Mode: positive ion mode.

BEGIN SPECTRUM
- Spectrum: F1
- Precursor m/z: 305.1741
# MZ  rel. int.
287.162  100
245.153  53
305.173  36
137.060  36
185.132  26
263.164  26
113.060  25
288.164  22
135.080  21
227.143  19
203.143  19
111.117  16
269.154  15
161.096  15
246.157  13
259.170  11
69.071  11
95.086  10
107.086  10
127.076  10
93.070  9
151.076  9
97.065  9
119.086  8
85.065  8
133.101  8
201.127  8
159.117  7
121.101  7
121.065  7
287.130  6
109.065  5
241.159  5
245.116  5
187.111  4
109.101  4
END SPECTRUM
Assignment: Neutral losses: 2 H2O to 269.154, C2H2O to 263.164, CH2O2 to 259.170, C2H4O2 to 245.153. Best ion formula, uncertain: C18H25O4+. It comes off at 462 s.

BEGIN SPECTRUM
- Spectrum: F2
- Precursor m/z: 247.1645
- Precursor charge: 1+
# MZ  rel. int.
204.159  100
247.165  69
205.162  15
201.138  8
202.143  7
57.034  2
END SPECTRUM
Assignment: Neutral losses: HNCO to 204.159. Candidate ion formulas, none certain: C11H23N2O4+, score 0.13. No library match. It comes off at 465 s.

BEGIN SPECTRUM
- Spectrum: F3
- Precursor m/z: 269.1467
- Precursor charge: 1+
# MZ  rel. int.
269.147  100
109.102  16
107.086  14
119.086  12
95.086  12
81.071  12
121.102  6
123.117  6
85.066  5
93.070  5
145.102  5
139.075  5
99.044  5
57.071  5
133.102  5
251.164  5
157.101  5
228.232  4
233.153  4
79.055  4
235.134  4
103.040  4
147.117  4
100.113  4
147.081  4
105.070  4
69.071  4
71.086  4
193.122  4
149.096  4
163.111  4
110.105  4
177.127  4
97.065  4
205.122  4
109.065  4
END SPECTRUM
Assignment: By mass alone: 109.102 C8H13+, 100.113 C6H14N+, 99.044 C5H7O2+, 97.065 C6H9O+. No confident formula. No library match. It comes off at 466 s.

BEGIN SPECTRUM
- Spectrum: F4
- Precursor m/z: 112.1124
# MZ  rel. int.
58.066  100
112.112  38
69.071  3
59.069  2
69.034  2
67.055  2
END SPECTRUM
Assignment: Best ion formula, uncertain: C7H14N+. May be an in-source fragment. It comes off at 463 s.

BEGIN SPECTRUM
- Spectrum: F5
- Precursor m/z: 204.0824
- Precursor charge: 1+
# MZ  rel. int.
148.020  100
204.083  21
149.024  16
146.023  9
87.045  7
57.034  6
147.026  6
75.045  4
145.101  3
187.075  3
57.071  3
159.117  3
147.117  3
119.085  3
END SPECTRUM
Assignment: Neutral losses: C4H8 to 148.020. Composition C7H13ClN5+; not identified further. The selected precursor is its M+2 isotope peak. It comes off at 459 s.

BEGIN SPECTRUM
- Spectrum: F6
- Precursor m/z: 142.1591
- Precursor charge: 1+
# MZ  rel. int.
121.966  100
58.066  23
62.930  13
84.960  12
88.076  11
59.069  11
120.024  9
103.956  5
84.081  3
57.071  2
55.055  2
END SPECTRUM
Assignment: Composition C9H20N+; not identified further. A better scan would help confirm this. Some main peaks are unassigned, so the spectrum may be mixed. It comes off at 452 s.

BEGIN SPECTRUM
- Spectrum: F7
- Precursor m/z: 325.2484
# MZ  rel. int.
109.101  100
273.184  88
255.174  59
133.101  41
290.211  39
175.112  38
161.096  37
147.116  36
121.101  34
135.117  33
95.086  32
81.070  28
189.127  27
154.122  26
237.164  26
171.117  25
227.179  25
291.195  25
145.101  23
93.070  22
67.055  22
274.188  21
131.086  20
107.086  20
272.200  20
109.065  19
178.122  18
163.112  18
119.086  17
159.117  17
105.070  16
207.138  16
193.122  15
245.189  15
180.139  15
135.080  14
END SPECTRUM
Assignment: Neutral losses: H2O + NH3 to 290.211. Best ion formula, uncertain: C18H33N2O3+. This spectrum alone may not be enough to confirm it. It comes off at 460 s.

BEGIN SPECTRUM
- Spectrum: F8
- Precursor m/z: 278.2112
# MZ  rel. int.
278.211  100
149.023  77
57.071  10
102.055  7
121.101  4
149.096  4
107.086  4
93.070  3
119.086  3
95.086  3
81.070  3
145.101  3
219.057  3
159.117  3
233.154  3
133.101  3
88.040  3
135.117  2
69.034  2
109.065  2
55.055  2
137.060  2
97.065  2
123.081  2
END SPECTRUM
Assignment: By mass alone: 121.101 C9H13+, 102.055 C4H8NO2+. No confident formula. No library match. It comes off at 469 s.

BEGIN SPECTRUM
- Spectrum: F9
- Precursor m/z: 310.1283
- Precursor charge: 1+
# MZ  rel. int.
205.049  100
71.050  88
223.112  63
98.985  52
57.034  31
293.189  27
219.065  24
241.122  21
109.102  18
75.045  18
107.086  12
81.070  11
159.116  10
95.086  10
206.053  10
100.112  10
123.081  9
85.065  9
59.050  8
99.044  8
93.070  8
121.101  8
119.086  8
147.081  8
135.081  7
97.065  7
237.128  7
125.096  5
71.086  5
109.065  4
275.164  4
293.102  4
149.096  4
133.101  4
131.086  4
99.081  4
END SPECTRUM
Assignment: Neutral losses: C3H9NO2 to 219.065. C15H20NO6+; most likely C15H16O6 as [M+NH4]+. No structure assigned. It comes off at 458 s.

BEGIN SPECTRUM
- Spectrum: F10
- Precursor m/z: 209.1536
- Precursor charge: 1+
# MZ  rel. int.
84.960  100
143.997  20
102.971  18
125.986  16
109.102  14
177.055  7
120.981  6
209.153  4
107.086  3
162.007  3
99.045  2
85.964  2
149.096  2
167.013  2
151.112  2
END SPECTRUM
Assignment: Best ion formula, uncertain: C13H21O2+. This spectrum alone may not be enough to confirm it. Some main peaks are unassigned, so the spectrum may be mixed. It comes off at 464 s.

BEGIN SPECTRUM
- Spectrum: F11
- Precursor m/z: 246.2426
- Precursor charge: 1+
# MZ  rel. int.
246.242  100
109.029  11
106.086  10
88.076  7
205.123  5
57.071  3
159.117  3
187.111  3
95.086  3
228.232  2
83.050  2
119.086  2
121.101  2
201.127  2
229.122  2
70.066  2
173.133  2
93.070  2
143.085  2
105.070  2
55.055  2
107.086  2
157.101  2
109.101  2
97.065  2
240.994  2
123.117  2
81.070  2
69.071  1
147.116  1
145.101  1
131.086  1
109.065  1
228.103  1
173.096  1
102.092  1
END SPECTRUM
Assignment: Neutral losses: H2O to 228.232. Composition C14H32NO2+; not identified further. It comes off at 454 s.

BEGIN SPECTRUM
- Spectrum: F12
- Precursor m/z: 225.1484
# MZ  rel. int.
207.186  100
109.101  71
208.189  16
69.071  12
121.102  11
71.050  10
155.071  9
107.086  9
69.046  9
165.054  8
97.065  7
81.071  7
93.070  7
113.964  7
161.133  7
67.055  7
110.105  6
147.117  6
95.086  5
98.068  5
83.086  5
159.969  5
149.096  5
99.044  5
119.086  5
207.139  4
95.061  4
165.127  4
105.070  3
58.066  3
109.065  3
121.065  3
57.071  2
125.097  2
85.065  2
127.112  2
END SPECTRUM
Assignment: C13H21O3+; most likely C13H20O3 as [M+H]+. No structure assigned. It comes off at 456 s.

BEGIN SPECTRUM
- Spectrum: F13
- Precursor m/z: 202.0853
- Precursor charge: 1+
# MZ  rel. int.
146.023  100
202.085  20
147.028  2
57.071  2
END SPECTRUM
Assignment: Neutral losses: C4H8 to 146.023. [M+H]+ of C7H12ClN5; best candidate, uncertain: Desethylterbuthylazine, CC(C)(C)Nc1nc(N)nc(Cl)n1. It comes off at 457 s.
Ranked candidates for C7H12ClN5 [M+H]+: Desethylterbuthylazine, CC(C)(C)Nc1nc(N)nc(Cl)n1: 0.57; something else: 0.43

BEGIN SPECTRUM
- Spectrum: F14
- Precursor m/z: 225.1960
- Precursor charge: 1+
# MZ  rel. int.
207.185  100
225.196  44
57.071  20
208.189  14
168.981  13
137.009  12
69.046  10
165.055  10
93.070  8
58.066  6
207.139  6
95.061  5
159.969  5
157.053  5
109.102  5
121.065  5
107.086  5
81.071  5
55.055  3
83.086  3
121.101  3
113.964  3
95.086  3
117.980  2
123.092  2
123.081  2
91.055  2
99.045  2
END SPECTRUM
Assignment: Neutral losses: H2O to 207.185. C13H25N2O+; most likely C13H24N2O as [M+H]+. No structure assigned. A better scan would help confirm this. It comes off at 464 s.
Ranked candidates for C13H24N2O [M+H]+: 1-(1H-imidazol-2-yl)decan-1-ol, CCCCCCCCCC(O)c1ncc[nH]1: 0.33; 1-(1H-imidazol-2-yl)decan-2-ol, CCCCCCCCC(O)Cc1ncc[nH]1: 0.11; CCCCCCCCCC(O)c1cnc[nH]1 (in silico): 0.03; something else: 0.53

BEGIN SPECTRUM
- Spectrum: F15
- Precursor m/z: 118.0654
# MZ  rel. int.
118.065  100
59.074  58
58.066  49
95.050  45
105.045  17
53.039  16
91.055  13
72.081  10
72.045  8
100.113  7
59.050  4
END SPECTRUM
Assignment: Neutral losses: HCN to 91.055. Best ion formula, uncertain: C8H8N+. This spectrum alone may not be enough to confirm it. It comes off at 454 s.

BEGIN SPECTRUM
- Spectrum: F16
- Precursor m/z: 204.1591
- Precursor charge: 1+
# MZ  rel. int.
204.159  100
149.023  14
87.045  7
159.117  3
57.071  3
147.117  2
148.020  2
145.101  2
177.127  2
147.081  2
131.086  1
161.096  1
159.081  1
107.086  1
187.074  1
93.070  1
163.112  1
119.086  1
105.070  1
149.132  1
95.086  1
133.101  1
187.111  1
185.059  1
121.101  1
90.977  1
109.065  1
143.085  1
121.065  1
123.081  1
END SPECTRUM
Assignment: Best ion formula, uncertain: C10H22NO3+. This spectrum alone may not be enough to confirm it. It comes off at 467 s.

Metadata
Species named by the depositors: Water
Study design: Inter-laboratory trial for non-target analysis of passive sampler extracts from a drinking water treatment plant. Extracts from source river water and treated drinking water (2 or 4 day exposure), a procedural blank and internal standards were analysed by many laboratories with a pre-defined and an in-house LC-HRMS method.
Method: in-house method, reversed-phase LC-HRMS
Material: river water passive sampler extract
Repository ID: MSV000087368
